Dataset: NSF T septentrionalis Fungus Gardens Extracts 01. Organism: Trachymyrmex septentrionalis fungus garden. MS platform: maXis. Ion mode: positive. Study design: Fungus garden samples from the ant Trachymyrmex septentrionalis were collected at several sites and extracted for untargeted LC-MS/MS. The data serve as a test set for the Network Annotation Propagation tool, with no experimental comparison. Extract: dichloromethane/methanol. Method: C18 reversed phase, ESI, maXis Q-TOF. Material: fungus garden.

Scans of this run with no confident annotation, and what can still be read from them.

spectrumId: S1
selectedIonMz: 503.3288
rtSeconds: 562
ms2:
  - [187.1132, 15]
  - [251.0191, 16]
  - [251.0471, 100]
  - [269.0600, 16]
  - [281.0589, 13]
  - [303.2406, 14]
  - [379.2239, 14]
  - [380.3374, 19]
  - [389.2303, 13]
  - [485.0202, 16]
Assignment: Ion formula probably C30H48O4P+. This scan alone may not settle the call.

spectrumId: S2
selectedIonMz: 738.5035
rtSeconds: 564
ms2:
  - [265.2507, 14, "C16H34NaO+"]
  - [575.5042, 37, "C37H67O4+"]
  - [597.4862, 62]
  - [599.5025, 41, "C37H68NaO4+"]
  - [600.5095, 20]
  - [601.5193, 100]
  - [663.4982, 22]
  - [695.4615, 16, "C37H69NaO8P+ (loss of C2H5N)"]
  - [719.5074, 24]
  - [720.5433, 13]
Assignment: A weak lead: PE 34:2, C39H74NO8P, [M+Na]+. Confidence 0.58.

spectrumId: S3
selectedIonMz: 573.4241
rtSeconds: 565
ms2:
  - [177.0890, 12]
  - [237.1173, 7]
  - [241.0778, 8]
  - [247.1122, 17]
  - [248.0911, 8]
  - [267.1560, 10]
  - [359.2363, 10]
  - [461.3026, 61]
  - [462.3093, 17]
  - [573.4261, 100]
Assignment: Ion formula probably C32H58N2NaO5+. This ion alone may not settle the call.

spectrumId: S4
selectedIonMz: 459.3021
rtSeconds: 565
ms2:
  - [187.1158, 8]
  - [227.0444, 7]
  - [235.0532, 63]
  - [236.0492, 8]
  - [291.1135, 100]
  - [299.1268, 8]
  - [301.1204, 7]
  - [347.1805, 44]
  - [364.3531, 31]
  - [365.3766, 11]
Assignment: Ion formula probably C28H44O3P+. This scan alone may not settle the call.

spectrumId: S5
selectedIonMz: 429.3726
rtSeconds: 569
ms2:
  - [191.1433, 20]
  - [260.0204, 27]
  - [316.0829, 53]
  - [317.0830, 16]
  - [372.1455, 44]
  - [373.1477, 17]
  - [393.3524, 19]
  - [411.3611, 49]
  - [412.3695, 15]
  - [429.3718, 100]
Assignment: Ion C29H49O2+, likely [M+H]+ of C29H48O2; structure open.

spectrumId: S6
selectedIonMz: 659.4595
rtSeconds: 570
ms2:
  - [333.1399, 7]
  - [334.1275, 7, "C17H20NO6+"]
  - [417.2713, 10, "C22H38N2NaO4+"]
  - [465.3318, 12]
  - [487.3098, 6]
  - [547.3394, 16]
  - [577.4626, 12]
  - [599.4380, 28, "C34H60N2NaO5+ (loss of C2H4O2)"]
  - [600.4426, 16]
  - [659.4573, 100]
Assignment: Ion C36H64N2NaO7+, likely [M+Na]+ of C36H64N2O7; structure open. This scan alone may not settle the call. Confidence 0.83.

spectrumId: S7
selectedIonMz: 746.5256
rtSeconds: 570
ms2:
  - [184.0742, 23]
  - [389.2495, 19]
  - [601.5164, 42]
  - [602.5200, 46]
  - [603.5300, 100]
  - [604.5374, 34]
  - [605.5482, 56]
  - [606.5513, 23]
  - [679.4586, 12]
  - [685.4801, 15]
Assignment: Ion formula probably C36H76NO14+. This spectrum alone may not be enough to confirm it.

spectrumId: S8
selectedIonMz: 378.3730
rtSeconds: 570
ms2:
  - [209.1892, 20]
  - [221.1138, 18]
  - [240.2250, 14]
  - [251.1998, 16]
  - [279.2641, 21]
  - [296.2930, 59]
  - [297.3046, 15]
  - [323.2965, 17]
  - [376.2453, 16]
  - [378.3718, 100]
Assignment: Ion formula probably C25H48NO+.

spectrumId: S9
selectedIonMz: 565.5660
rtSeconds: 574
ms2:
  - [247.2099, 6]
  - [251.0473, 6]
  - [281.2942, 19, "C18H37N2+"]
  - [282.2800, 100, "C18H36NO+"]
  - [283.2823, 18]
  - [299.3059, 16, "C18H39N2O+"]
  - [309.3254, 16, "C20H41N2+"]
  - [310.3096, 96, "C20H40NO+"]
  - [311.3147, 20]
  - [327.3416, 8]
Assignment: Likely N-[2-(hexadecanoylamino)ethyl]octadecanamide, CCCCCCCCCCCCCCCCCC(=O)NCCNC(=O)CCCCCCCCCCCCCCC or a close isomer (C36H72N2O2, [M+H]+). Confidence 0.72.
Ranked candidates for C36H72N2O2 [M+H]+: 0.72 N-[2-(hexadecanoylamino)ethyl]octadecanamide, CCCCCCCCCCCCCCCCCC(=O)NCCNC(=O)CCCCCCCCCCCCCCC | 0.28 none of these

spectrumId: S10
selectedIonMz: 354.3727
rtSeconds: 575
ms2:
  - [270.2799, 1]
  - [271.2804, 2]
  - [284.2943, 39, "C18H38NO+ (loss of C5H10)"]
  - [285.2957, 6]
  - [354.3719, 100, "C23H48NO+ precursor"]
Assignment: Ion C23H48NO+, likely [M+H]+ of C23H47NO; structure open. This scan alone may not settle the call. Confidence 0.83.

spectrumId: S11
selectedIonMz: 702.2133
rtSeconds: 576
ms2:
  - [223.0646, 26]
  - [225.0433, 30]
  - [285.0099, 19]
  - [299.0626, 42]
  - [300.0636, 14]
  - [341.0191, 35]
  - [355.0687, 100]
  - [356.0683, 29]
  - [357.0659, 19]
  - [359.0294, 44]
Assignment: Reads as siloxane background ion. Confidence 0.95.

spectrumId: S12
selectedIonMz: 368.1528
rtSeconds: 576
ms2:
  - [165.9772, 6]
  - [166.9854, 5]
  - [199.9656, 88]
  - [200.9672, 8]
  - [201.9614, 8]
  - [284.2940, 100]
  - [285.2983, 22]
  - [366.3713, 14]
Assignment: Ion formula probably C19H30NS3+. Much of the strong signal is not assigned to this ion.

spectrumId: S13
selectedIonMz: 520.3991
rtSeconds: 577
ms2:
  - [190.1200, 8]
  - [191.1062, 14, "C12H15O2+"]
  - [209.1160, 6]
  - [232.1321, 8, "C14H18NO2+"]
  - [250.1430, 100, "C14H20NO3+"]
  - [251.1461, 11]
  - [278.1400, 28]
  - [296.1493, 21, "C15H22NO5+"]
  - [408.2708, 15]
  - [520.4006, 36, "C31H54NO5+ precursor"]
Assignment: Ion formula probably C31H54NO5+. This scan alone may not settle the call. Confidence 0.77.

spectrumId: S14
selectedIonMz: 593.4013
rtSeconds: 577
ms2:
  - [195.0643, 9, "C10H11O4+"]
  - [213.0751, 34, "C10H13O5+"]
  - [421.2570, 27, "C22H38NaO6+"]
  - [479.2686, 19]
  - [481.2761, 16, "C24H42NaO8+"]
  - [482.2859, 8]
  - [533.3802, 49, "C30H54NaO6+ (loss of C2H4O2)"]
  - [534.3847, 10]
  - [591.3857, 42]
  - [593.4019, 100, "C32H58NaO8+ precursor"]
Assignment: [M+Na]+ of C32H58O8; best candidate, uncertain: tris(2-ethylhexyl) 2-acetyloxypropane-1,2,3-tricarboxylate, CCCCC(CC)COC(=O)CC(CC(=O)OCC(CC)CCCC)(OC(C)=O)C(=O)OCC(CC)CCCC. Confidence 0.55.
Ranked candidates for C32H58O8 [M+Na]+: 0.55 tris(2-ethylhexyl) 2-acetyloxypropane-1,2,3-tricarboxylate, CCCCC(CC)COC(=O)CC(CC(=O)OCC(CC)CCCC)(OC(C)=O)C(=O)OCC(CC)CCCC | 0.06 CC(=O)OC(CC(=O)OCCCCCC(C)C)(CC(=O)OCCCCCC(C)C)C(=O)OCCCCCC(C)C | 0.39 none of these

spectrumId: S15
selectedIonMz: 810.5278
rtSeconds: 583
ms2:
  - [184.0738, 6, "C5H15NO4P+"]
  - [263.2388, 6]
  - [362.1590, 5, "C19H24NO6+"]
  - [597.4871, 100]
  - [598.4897, 46]
  - [599.4948, 12]
  - [750.5481, 24]
  - [751.5536, 13]
  - [752.5588, 3]
  - [807.5245, 3]
Assignment: Ion formula probably C44H77NO10P+. Confidence 0.65.

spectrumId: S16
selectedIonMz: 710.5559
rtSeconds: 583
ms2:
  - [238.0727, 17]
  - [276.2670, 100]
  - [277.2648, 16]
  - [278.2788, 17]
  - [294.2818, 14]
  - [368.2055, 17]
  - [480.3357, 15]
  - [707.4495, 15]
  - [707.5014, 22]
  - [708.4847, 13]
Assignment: Ion formula C41H76NO8+; adduct and structure open.

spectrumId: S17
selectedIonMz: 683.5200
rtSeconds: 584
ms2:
  - [216.1372, 7, "C14H18NO+"]
  - [234.1479, 7, "C14H20NO2+"]
  - [244.1309, 17]
  - [262.1446, 32, "C15H20NO3+"]
  - [280.1584, 9]
  - [288.1221, 9, "C16H18NO4+"]
  - [290.1371, 22, "C16H20NO4+"]
  - [306.1341, 6, "C16H20NO5+"]
  - [308.1482, 100, "C16H22NO5+"]
  - [309.1535, 18]
Assignment: Ion formula probably C38H71N2O8+. This ion alone may not settle the call. Confidence 0.70.

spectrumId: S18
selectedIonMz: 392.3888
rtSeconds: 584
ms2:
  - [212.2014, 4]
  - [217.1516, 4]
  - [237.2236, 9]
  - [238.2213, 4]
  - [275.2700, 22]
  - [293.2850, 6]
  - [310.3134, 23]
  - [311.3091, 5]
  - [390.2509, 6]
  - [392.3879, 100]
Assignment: Ion formula probably C26H50NO+. This scan alone may not settle the call.

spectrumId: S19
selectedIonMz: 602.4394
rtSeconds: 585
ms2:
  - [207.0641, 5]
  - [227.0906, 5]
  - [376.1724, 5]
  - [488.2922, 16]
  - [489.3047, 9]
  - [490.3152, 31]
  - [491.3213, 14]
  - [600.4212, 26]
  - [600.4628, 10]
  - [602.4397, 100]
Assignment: Ion formula probably C34H61NNaO6+. This scan alone may not settle the call.

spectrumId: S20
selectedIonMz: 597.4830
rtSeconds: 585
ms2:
  - [190.1218, 13, "C12H16NO+"]
  - [192.1377, 30, "C12H18NO+"]
  - [218.1200, 10]
  - [220.0937, 10]
  - [236.1271, 13, "C13H18NO3+"]
  - [262.1066, 17, "C14H16NO4+"]
  - [264.1231, 100, "C14H18NO4+"]
  - [265.1270, 12]
  - [319.2243, 13]
  - [488.3023, 17]
Assignment: Ion formula probably C34H65N2O6+. This ion alone may not settle the call. Confidence 0.71.

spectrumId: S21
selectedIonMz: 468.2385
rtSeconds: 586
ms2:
  - [189.1273, 98, "C13H17O+"]
  - [190.1302, 13]
  - [259.2077, 5]
  - [300.0514, 5, "C15H10NO6+"]
  - [356.1154, 14]
  - [357.1190, 6]
  - [412.1751, 100, "C23H26NO6+ (loss of C4H8)"]
  - [413.1756, 18]
  - [414.1747, 13]
  - [468.2342, 8, "C27H34NO6+ precursor"]
Assignment: Ion formula probably C27H34NO6+. This scan alone may not settle the call. Confidence 0.73.

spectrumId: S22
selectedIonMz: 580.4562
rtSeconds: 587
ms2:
  - [190.1191, 15]
  - [192.1409, 24]
  - [193.1415, 10]
  - [218.1156, 19]
  - [220.0939, 16]
  - [236.1243, 15]
  - [262.1049, 25]
  - [264.1223, 100, "C14H18NO4+"]
  - [265.1280, 10]
  - [282.1350, 18]
Assignment: Ion formula probably C34H62NO6+. This ion alone may not settle the call. Confidence 0.71.

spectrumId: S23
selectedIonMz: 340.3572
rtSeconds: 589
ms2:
  - [192.1003, 3]
  - [212.0565, 3]
  - [239.1161, 3]
  - [256.2640, 29, "C16H34NO+ (loss of C6H12)"]
  - [257.2619, 13]
  - [284.2872, 3]
  - [296.1712, 3]
  - [315.1506, 2]
  - [338.3379, 5]
  - [340.3579, 100, "C22H46NO+ precursor"]
Assignment: Ion formula C22H46NO+; adduct and structure open. This scan alone may not settle the call. Confidence 0.92.

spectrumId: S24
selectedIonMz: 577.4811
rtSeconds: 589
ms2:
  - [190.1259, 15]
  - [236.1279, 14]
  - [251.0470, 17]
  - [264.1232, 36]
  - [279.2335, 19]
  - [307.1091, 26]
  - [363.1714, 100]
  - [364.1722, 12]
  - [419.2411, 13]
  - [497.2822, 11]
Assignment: Ion formula probably C36H65O5+. This scan alone may not settle the call. Much of the strong signal is not assigned to this ion.

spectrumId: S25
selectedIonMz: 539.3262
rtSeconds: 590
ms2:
  - [275.1964, 6]
  - [282.2778, 21]
  - [309.1032, 25, "C21H13N2O+"]
  - [365.1671, 10]
  - [441.2153, 21, "C28H29N2O3+ (loss of C7H14)"]
  - [497.2792, 100, "C32H37N2O3+ (loss of C3H6)"]
  - [498.2808, 30]
  - [536.5743, 24]
  - [537.5877, 18]
  - [539.3208, 9, "C35H43N2O3+ precursor"]
Assignment: Ion formula probably C35H43N2O3+. Confidence 0.58.

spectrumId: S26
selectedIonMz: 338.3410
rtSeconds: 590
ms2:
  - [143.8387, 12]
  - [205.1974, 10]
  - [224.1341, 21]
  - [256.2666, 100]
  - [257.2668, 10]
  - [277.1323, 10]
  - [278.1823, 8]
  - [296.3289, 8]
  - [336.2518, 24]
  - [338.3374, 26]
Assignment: Ion formula C22H44NO+; adduct and structure open. This scan alone may not settle the call. Much of the strong signal is not assigned to this ion.

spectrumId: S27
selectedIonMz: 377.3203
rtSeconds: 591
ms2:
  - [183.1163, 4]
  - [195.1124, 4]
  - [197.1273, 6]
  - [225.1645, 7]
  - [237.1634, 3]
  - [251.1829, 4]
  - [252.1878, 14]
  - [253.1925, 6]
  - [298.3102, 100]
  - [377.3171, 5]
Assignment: Ion formula probably C28H41+. This scan alone may not settle the call. Much of the strong signal is not assigned to this ion.

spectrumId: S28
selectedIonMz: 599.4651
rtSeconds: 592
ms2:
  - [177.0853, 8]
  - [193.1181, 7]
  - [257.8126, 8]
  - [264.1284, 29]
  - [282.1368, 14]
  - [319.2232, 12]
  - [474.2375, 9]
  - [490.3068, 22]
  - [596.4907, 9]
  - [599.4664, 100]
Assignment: Ion formula probably C36H64NaO5+. This ion alone may not settle the call.

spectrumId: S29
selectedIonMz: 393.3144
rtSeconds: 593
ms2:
  - [197.1297, 9]
  - [199.9690, 6]
  - [211.1446, 6]
  - [224.1530, 8]
  - [227.1420, 7, "C16H19O+"]
  - [253.1593, 28, "C18H21O+"]
  - [268.1816, 100, "C19H24O+•"]
  - [269.1856, 21]
  - [312.3267, 32]
  - [393.3151, 28, "C28H41O+ precursor"]
Assignment: Ion C28H41O+, likely [M+H]+ of C28H40O; structure open. This scan alone may not settle the call. Confidence 0.79.
Ranked candidates for C28H40O [M+H]+: 0.22 Ergosta-4,6,8(14),22-tetraen-3-one, CC(C)C(C)C=CC(C)C1CCC2=C3C=CC4=CC(=O)CCC4(C)C3CCC21C | 0.05 C=C(C=CC(C)C1CCC2C3=CC=C4CCCCC4(C)C3CCC21C)C(C)C=O | 0.03 CC(C)C(C)C=CC(C)C1C=CC2C3=C(CCC21C)C1(C)CCC(=O)CC1=CC3 (in silico) | 0.70 none of these

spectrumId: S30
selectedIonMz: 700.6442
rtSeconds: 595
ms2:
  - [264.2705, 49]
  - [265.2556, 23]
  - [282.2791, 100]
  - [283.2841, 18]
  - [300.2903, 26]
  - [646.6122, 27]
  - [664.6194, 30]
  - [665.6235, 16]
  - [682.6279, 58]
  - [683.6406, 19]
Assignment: Ion formula C42H86NO6+; adduct and structure open. This scan alone may not settle the call.
